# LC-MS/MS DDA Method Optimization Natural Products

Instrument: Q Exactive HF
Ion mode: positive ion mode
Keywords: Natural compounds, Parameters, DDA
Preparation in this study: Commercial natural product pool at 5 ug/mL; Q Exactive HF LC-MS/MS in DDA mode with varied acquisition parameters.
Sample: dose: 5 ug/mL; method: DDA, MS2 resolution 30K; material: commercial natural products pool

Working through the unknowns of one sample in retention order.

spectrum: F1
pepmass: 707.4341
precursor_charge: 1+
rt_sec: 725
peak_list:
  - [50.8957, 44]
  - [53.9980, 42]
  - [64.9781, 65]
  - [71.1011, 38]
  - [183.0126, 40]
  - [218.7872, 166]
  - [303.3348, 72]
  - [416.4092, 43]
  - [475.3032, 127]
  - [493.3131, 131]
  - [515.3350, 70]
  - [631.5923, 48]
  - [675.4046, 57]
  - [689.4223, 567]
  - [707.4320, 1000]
[M+Na]+ of C37H64O11; a weak lead is CCC1(C2CCC(CC)(C3OC(C4OC(O)(CO)C(C)CC4C)CC3C)O2)CCC2(CC(O)C(C)C(C(C)C(OC)C(C)C(=O)O)O2)O1 or something close to it. Likely class: Fatty Acyls. A better scan would help confirm this. Confidence 0.51.
Ranked candidates for C37H64O11 [M+Na]+: CCC1(C2CCC(CC)(C3OC(C4OC(O)(CO)C(C)CC4C)CC3C)O2)CCC2(CC(O)C(C)C(C(C)C(OC)C(C)C(=O)O)O2)O1 15%; Kijimicin, CCC(O)C1(C)CC(C)C(O)(C2CC(C)C(C3(C)CCC(C4CCC5(O4)OC(C(C)C(OC)C(C)C(=O)O)C(C)C(OC)C5C)O3)O2)O1 6%; CCC1(C2OC(C3OC(O)(CO)C(C)CC3C)CC2C)CCC(C2(C)CCC3(CC(O)C(C)C(C(C)C(CCCC(=O)O)OC)O3)O2)O1 5%; CCC(C(=O)O)C(OC)C(C)C1OC2(CCC(C)(C3CCC(CC)(C4OC(C5OC(O)(CO)C(C)CC5C)CC4C)O3)O2)CC(O)C1C 4%; not listed 70%
Fragment ions: 475.3032: C26H44NaO6+; 493.3131: C26H46NaO7+; 515.3350: C29H48NaO6+; 689.4223: C37H62NaO10+ loss of H2O; 707.4320: C37H64NaO11+ precursor

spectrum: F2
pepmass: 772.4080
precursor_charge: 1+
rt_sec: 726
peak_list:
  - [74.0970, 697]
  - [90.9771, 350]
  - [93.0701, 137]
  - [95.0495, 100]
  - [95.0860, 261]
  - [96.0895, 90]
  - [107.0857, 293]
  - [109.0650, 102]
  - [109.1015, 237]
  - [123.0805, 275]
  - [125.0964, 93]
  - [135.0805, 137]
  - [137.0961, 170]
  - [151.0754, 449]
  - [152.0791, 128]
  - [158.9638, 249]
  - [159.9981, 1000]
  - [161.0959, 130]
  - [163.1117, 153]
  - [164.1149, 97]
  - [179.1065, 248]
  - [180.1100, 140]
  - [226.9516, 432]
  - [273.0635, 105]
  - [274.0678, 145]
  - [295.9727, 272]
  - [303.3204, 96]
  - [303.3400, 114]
Small ions: 163.1117 C11H15O+, 161.0959 C11H13O+, 137.0961 C9H13O+, 135.0805 C9H11O+, 125.0964 C8H13O+, 123.0805 C8H11O+, 109.1015 C8H13+, 109.0650 C7H9O+, 107.0857 C8H11+, 95.0860 C7H11+, 95.0495 C6H7O+, 93.0701 C7H9+, 74.0970 C4H12N+. No confident formula. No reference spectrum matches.

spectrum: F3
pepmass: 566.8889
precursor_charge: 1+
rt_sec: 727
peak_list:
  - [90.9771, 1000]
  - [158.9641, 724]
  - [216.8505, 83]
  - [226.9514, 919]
Reads as inorganic or metal-containing ion. Confidence 0.80.

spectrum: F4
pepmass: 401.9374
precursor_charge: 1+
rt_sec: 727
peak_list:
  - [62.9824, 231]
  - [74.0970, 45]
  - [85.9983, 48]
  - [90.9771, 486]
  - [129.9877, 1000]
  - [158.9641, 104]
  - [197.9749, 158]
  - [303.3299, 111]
Reads as inorganic or metal-containing ion. Confidence 0.80.

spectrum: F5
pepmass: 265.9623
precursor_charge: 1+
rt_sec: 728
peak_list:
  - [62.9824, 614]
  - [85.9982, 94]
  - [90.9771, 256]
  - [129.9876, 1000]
Reads as inorganic or metal-containing ion. Confidence 0.80.

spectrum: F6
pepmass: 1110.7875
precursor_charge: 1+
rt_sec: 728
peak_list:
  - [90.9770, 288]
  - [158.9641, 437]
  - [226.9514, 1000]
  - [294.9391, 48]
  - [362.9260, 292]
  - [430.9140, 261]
Reads as salt cluster ion (C16H12O28F6Na15+). Confidence 0.89.

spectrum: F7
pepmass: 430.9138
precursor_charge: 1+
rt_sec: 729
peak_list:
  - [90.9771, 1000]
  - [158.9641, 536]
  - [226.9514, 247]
Reads as salt cluster ion (C6H6O12Na7+). Confidence 0.84.

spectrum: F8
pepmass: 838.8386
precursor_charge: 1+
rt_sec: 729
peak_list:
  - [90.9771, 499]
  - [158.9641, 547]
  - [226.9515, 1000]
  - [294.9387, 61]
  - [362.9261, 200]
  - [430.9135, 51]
Reads as salt cluster ion (C12H8O20F6Na11+). A better scan would help confirm this. Confidence 0.88.

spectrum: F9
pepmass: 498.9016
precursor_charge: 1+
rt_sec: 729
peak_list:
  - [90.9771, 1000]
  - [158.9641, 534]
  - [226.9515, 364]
Reads as salt cluster ion (C7H3O10F6Na6+). Confidence 0.96.

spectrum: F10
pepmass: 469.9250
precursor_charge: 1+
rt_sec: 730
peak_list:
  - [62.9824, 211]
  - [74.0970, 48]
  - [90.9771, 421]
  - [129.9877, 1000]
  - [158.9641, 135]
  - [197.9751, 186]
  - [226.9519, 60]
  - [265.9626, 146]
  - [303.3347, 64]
Reads as inorganic or metal-containing ion. Confidence 0.80.

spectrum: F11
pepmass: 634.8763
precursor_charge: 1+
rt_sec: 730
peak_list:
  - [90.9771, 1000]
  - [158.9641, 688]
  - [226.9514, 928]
Reads as inorganic or metal-containing ion. Confidence 0.80.

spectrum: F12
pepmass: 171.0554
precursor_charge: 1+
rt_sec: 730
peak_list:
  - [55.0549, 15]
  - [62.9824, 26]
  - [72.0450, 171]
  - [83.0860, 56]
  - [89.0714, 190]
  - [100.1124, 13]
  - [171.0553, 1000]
Small ions: 89.0714 C3H9N2O+. No confident formula. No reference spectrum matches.

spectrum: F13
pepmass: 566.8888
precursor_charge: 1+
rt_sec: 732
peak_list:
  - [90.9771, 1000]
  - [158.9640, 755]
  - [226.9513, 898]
Reads as inorganic or metal-containing ion. Confidence 0.80.

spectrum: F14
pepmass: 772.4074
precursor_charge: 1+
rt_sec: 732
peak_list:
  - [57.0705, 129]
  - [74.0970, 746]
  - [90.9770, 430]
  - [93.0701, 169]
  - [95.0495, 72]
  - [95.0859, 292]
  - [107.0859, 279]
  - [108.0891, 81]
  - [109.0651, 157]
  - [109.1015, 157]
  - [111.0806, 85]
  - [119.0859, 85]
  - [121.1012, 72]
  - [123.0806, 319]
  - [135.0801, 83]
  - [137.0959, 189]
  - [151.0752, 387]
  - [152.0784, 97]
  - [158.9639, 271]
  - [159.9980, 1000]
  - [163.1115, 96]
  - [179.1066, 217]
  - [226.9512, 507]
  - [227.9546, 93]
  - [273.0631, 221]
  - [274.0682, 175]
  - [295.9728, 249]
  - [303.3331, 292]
Small ions: 163.1115 C11H15O+, 137.0959 C9H13O+, 135.0801 C9H11O+, 123.0806 C8H11O+, 121.1012 C9H13+, 119.0859 C9H11+, 111.0806 C7H11O+, 109.1015 C8H13+, 109.0651 C7H9O+, 107.0859 C8H11+, 95.0859 C7H11+, 95.0495 C6H7O+, 93.0701 C7H9+, 74.0970 C4H12N+. No confident formula. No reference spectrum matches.

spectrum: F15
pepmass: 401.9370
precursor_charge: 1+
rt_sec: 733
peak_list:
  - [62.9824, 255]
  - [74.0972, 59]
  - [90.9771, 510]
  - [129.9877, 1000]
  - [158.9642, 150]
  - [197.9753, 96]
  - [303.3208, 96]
Reads as inorganic or metal-containing ion. Confidence 0.80.
